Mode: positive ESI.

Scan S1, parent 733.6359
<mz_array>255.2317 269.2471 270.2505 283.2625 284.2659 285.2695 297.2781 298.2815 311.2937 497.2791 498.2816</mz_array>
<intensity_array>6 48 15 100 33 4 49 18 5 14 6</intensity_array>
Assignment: Candidate ion formulas, none certain: C46H85O6+, score 0.20. Retention time: 9.7 min.

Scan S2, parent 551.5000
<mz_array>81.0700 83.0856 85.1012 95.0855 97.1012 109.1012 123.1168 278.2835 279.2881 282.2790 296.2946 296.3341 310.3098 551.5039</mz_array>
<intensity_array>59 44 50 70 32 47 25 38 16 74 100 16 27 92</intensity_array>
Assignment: Tentative composition C35H67O4+. This scan alone may not settle the call. Retention time: 9.7 min.

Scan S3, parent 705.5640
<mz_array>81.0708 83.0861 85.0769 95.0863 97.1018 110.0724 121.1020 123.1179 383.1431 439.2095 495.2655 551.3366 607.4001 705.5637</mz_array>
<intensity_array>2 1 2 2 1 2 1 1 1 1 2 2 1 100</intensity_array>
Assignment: By mass alone: 95.0863 C7H11+, 85.0769 C4H9N2+, 81.0708 C6H9+. Retention time: 9.7 min.

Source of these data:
Listed for the study as a whole: Homo sapiens, Propionibacterium acnes
Acquired on: Q Exactive
Preparation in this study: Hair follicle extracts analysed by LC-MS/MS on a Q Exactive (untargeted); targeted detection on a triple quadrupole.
Study: hair follicles propimycin detection
Tags: skin, hair follicles, antibiotics, propimycin, cyclic peptide
Repository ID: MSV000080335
